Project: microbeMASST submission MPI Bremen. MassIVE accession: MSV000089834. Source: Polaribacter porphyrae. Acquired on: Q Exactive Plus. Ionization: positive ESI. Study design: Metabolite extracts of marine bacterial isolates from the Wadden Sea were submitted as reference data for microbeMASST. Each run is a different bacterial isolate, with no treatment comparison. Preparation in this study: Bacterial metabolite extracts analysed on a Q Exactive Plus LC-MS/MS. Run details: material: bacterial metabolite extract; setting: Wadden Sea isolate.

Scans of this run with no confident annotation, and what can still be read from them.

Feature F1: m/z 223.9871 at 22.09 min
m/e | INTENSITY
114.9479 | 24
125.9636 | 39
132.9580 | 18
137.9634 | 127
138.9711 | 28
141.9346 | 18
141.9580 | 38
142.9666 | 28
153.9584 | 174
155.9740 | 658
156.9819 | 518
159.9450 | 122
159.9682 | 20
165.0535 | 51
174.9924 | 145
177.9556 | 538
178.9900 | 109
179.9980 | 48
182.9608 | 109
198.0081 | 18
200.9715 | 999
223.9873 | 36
Reads as inorganic or metal-containing ion.

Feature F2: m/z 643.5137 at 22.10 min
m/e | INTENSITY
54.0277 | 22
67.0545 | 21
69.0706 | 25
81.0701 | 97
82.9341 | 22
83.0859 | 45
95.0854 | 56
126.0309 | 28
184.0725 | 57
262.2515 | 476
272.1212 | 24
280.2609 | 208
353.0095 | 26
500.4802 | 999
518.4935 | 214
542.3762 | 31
Tentatively CCCCCCCCCC=CCCC=CC(O)C(COP(=O)(O)CCN)NC(=O)CCCCCCCCCCCCCCC or a related isomer (C36H71N2O5P, [M+H]+). Likely class: Sphingolipids.
Assigned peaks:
- 81.0701: C6H9+
- 83.0859: C6H11+
- 95.0854: C7H11+
- 184.0725: C5H15NO4P+
- 262.2515: C18H32N+
- 500.4802: C34H62NO+
- 518.4935: C34H64NO2+
Candidates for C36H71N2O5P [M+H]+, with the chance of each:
- CCCCCCCCCC=CCCC=CC(O)C(COP(=O)(O)CCN)NC(=O)CCCCCCCCCCCCCCC 0.31
- none of these 0.69

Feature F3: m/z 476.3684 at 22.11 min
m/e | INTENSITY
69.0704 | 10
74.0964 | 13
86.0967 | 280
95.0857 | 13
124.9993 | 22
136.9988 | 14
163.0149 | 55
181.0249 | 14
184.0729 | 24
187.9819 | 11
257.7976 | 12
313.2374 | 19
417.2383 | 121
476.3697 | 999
Tentatively the lipid Cer 27:2;O3 (C27H51NO4, [M+Na]+). Another ion of the same compound would help confirm this.
Assigned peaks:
- 74.0964: C4H12N+
- 86.0967: C5H12N+
- 95.0857: C7H11+
- 313.2374: C18H33O4+
- 476.3697: precursor

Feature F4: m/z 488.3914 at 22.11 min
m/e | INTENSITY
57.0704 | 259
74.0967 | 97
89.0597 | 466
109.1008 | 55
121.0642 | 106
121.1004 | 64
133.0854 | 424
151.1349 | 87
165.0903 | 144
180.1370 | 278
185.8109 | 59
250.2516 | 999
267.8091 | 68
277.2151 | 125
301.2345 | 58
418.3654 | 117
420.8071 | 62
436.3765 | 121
Formula candidates: C27H54NO6+, score 0.65. Under C27H54NO6+: assigned ions: 250.2516 C17H32N+, 180.1370 C11H18NO+, 165.0903 C10H13O2+, 121.1004 C9H13+, 121.0642 C8H9O+, 109.1008 C8H13+, 57.0704 C4H9+. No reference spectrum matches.

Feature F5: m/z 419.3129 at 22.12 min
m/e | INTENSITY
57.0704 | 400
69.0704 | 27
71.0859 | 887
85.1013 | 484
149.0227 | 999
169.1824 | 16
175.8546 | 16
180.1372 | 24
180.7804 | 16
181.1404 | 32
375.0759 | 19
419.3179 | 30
Formula candidates: C26H43O4+, score 0.84. If right, neutral C26H42O4, [M+H]+. Under C26H43O4+: fragments: 149.0227 C8H5O3+, 85.1013 C6H13+, 71.0859 C5H11+, 57.0704 C4H9+. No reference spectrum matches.

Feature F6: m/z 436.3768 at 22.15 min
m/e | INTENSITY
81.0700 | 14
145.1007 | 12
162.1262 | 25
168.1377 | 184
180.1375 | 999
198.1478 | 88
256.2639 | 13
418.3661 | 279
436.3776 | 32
Likely the lipid Cer 27:3;O2 (C27H49NO3, [M+H]+).
Assigned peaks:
- 168.1377: C10H18NO+
- 180.1375: C11H18NO+
- 198.1478: C11H20NO2+
- 418.3661: C27H48NO2+ (H2O lost)
- 436.3776: precursor

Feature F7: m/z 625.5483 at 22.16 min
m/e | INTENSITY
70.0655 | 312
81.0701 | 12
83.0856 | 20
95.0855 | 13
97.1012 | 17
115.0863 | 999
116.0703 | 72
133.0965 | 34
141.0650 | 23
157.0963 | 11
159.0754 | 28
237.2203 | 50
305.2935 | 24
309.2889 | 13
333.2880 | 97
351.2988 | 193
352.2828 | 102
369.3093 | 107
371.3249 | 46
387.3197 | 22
Tentatively CCCCCCCCCCCCCCCC(=O)OC(CCCCCCCCCCCCC)CC(=O)NC(CCCN)C(=O)O or a related isomer (C37H72N2O5, [M+H]+). Likely class: Carboxylic acids and derivatives.
Assigned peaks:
- 70.0655: C4H8N+
- 115.0863: C5H11N2O+
- 116.0703: C5H10NO2+
- 237.2203: C16H29O+
- 351.2988: C21H39N2O2+
- 352.2828: C21H38NO3+
- 369.3093: C21H41N2O3+
- 371.3249: C21H43N2O3+
Candidates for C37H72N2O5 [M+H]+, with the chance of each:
- CCCCCCCCCCCCCCCC(=O)OC(CCCCCCCCCCCCC)CC(=O)NC(CCCN)C(=O)O 0.42
- CCCCCCCCCCCCCCCC(=O)OC(CCCCCCCC)CCCCCCC(=O)NC(CCCN)C(=O)O 0.04
- none of these 0.54

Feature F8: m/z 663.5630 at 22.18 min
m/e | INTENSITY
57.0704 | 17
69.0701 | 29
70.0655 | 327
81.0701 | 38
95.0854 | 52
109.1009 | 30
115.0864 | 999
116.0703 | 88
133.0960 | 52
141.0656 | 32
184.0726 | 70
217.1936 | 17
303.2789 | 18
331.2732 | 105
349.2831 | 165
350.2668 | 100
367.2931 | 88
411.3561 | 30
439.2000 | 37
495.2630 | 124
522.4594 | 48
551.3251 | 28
Tentatively CCCCCCC=CC(CCCCCCC(=O)NC(CCCN)C(=O)O)OC(=O)CCCCCCCC=CCCCCCCCCC or a related isomer (C40H74N2O5, [M+H]+).
Assigned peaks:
- 70.0655: C4H8N+
- 95.0854: C7H11+
- 115.0864: C5H11N2O+
- 116.0703: C5H10NO2+
- 133.0960: C5H13N2O2+
- 331.2732: C21H35N2O+
- 349.2831: C21H37N2O2+
Candidates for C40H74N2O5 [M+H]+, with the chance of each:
- CCCCCCC=CC(CCCCCCC(=O)NC(CCCN)C(=O)O)OC(=O)CCCCCCCC=CCCCCCCCCC 0.41
- CCCC=CCC=CCCCCCCCC(=O)OC(CCCCCCCCCC)CCCCCCCC(=O)NC(CCCN)C(=O)O 0.03
- CCCCCCC=CCC=CCCCCCCCCCC(=O)OC(CCCCCC)CCCCCCC(=O)NC(CCCN)C(=O)O 0.03
- none of these 0.53

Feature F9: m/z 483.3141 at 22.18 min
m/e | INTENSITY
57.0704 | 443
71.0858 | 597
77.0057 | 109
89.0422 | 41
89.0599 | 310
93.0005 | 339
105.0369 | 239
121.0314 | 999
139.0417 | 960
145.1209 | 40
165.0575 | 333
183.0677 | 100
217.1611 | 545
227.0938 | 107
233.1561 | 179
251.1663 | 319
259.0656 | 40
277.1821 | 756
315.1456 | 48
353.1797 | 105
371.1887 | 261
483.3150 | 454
Best ion formula, uncertain: C24H51O5S2+.
Assigned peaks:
- 57.0704: C4H9+
- 71.0858: C5H11+
- 77.0057: C2H5OS+
- 89.0422: C4H9S+
- 93.0005: C2H5O2S+
- 105.0369: C4H9OS+
- 121.0314: C4H9O2S+
- 139.0417: C4H11O3S+
- 165.0575: C6H13O3S+
- 183.0677: C6H15O4S+
- 217.1611: C12H25OS+
- 227.0938: C8H19O5S+
- 233.1561: C12H25O2S+
- 251.1663: C12H27O3S+
- 259.0656: C8H19O5S2+
- 277.1821: C14H29O3S+
- 353.1797: C16H33O4S2+
- 483.3150: precursor
Candidates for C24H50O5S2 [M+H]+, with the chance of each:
- CCCCC(CC)COCCS(=O)CCOCCS(=O)CCOCC(CC)CCCC (in silico) 0.09
- CCCCCCCCOCCS(=O)CCOCCS(=O)CCOCCCCCCCC (in silico) 0.03
- none of these 0.88

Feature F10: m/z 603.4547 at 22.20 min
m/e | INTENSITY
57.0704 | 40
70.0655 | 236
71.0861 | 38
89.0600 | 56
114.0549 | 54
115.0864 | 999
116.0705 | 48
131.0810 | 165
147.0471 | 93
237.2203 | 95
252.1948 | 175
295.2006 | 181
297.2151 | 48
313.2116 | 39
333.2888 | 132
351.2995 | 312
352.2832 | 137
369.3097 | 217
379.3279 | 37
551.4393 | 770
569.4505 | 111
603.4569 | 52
By mass alone: 131.0810 C5H11N2O2+, 115.0864 C5H11N2O+, 114.0549 C5H8NO2+, 89.0600 C4H9O2+, 70.0655 C4H8N+. Possible markers: 70.0655 (proline immonium). Formula candidates: C32H63N2O8+, score 0.44. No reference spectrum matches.

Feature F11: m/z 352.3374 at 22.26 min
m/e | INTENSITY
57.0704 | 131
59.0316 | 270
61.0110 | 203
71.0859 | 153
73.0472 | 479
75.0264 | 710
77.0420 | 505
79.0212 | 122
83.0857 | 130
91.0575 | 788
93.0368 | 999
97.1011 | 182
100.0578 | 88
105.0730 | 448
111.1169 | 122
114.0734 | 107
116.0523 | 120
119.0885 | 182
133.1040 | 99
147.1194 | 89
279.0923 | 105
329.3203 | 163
By mass alone: 111.1169 C8H15+, 97.1011 C7H13+, 83.0857 C6H11+, 71.0859 C5H11+. No confident formula. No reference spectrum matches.

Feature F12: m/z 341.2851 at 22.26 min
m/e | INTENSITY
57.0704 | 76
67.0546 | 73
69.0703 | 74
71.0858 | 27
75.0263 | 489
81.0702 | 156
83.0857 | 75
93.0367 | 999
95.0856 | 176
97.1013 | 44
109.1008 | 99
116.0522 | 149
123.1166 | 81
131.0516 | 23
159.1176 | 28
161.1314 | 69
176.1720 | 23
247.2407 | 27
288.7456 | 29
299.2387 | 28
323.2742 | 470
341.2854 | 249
By mass alone: 123.1166 C9H15+, 109.1008 C8H13+, 95.0856 C7H11+, 83.0857 C6H11+, 81.0702 C6H9+, 69.0703 C5H9+, 67.0546 C5H7+. No confident formula. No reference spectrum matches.

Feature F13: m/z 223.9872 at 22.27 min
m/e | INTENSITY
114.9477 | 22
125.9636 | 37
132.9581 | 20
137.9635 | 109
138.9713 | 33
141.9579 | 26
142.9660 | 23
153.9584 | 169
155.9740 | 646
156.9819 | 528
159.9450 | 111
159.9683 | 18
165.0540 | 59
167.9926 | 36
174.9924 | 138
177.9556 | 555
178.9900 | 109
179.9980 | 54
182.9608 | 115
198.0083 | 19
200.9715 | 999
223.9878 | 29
Reads as inorganic or metal-containing ion.

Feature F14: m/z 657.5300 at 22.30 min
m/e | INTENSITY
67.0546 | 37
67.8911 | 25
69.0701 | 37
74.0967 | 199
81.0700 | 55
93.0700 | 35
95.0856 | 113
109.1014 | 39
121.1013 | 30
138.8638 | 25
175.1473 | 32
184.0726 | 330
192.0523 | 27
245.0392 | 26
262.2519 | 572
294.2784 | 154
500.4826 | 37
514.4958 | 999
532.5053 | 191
Best ion formula, uncertain: C37H74N2O5P+.
Assigned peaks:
- 74.0967: C4H12N+
- 81.0700: C6H9+
- 95.0856: C7H11+
- 184.0726: C5H15NO4P+
- 262.2519: C18H32N+
- 294.2784: C19H36NO+
- 514.4958: C35H64NO+
Candidates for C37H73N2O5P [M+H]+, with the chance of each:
- CCCCCCCCCC=CCCC=CC(O)C(COP(=O)(O)CCN)NC(=O)CCCCCCCCCCCCCCCC (in silico) 0.16
- none of these 0.84

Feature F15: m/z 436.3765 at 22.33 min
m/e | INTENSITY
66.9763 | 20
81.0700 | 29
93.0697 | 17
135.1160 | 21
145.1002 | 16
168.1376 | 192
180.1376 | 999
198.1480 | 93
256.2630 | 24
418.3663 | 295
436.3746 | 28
Best ion formula, uncertain: C27H50NO3+.
Assigned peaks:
- 168.1376: C10H18NO+
- 180.1376: C11H18NO+
- 198.1480: C11H20NO2+
- 418.3663: C27H48NO2+ (H2O lost)
- 436.3746: precursor

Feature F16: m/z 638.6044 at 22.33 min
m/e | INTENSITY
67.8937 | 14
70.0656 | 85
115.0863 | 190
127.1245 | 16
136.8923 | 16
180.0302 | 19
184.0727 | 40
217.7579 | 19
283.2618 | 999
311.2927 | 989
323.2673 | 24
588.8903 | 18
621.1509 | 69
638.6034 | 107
Best ion formula, uncertain: C40H80NO4+.

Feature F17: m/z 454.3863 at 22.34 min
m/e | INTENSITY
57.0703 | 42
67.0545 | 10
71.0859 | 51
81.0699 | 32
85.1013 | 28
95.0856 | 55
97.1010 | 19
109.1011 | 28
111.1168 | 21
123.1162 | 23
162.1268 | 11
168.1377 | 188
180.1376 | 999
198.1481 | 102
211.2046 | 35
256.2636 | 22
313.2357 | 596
Best ion formula, uncertain: C27H52NO4+.
Assigned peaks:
- 57.0703: C4H9+
- 71.0859: C5H11+
- 95.0856: C7H11+
- 168.1377: C10H18NO+
- 180.1376: C11H18NO+
- 198.1481: C11H20NO2+
- 313.2357: C18H33O4+

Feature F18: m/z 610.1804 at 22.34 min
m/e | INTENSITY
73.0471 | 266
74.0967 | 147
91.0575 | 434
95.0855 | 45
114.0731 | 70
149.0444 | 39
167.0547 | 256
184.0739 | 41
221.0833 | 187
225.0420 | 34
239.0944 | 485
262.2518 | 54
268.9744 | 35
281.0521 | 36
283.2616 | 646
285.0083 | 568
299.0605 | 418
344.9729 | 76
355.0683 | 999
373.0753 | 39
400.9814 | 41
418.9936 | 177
Reads as siloxane background ion.

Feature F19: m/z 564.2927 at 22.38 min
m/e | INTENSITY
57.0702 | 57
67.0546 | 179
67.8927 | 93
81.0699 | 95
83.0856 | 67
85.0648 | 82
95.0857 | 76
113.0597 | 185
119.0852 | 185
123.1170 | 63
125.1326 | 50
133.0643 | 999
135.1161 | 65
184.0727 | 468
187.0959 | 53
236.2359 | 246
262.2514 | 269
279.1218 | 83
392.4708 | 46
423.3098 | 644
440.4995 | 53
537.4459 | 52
By mass alone: 135.1161 C10H15+, 123.1170 C9H15+, 119.0852 C9H11+, 113.0597 C6H9O2+, 95.0857 C7H11+, 85.0648 C5H9O+, 83.0856 C6H11+, 81.0699 C6H9+, 67.0546 C5H7+, 57.0702 C4H9+. No confident formula. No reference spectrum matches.

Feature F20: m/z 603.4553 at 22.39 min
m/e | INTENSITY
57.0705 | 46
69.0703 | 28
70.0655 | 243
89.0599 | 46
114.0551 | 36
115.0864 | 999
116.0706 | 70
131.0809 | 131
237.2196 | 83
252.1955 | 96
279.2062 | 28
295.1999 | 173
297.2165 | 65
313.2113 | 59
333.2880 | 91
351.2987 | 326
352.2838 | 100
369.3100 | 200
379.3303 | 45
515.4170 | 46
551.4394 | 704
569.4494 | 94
By mass alone: 131.0809 C5H11N2O2+, 116.0706 C5H10NO2+, 115.0864 C5H11N2O+, 70.0655 C4H8N+. Possible markers: 70.0655 (proline immonium). No confident formula. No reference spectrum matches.

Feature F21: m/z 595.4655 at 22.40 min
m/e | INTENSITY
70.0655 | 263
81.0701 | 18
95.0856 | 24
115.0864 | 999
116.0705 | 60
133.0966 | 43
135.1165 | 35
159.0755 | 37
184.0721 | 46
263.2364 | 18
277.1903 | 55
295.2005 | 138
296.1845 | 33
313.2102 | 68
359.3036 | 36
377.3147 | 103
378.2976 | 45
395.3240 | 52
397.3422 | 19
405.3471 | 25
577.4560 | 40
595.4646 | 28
C34H63N2O6+; most likely C34H62N2O6 as [M+H]+. No structure assigned.
Assigned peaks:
- 70.0655: C4H8N+
- 115.0864: C5H11N2O+
- 116.0705: C5H10NO2+
- 133.0966: C5H13N2O2+
- 277.1903: C16H25N2O2+
- 295.2005: C16H27N2O3+
- 377.3147: C23H41N2O2+
- 577.4560: C34H61N2O5+ (H2O lost)
- 595.4646: precursor

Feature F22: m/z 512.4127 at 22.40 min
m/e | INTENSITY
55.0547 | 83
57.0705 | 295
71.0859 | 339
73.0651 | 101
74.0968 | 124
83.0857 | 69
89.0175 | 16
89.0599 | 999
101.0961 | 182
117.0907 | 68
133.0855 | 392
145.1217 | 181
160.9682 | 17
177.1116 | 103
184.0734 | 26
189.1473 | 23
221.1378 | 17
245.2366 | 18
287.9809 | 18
Likely Dodecylheptaglycol, CCCCCCCCCCCCOCCOCCOCCOCCOCCOCCOCCO or a close isomer (C26H54O8, [M+NH4]+). Likely class: Organooxygen compounds.
Assigned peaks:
- 55.0547: C4H7+
- 57.0705: C4H9+
- 71.0859: C5H11+
- 73.0651: C4H9O+
- 83.0857: C6H11+
- 89.0599: C4H9O2+
- 101.0961: C6H13O+
- 117.0907: C6H13O2+
- 133.0855: C6H13O3+
- 145.1217: C8H17O2+
- 177.1116: C8H17O4+
Candidates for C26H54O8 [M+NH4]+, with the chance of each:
- Dodecylheptaglycol, CCCCCCCCCCCCOCCOCCOCCOCCOCCOCCOCCO 0.70
- none of these 0.30
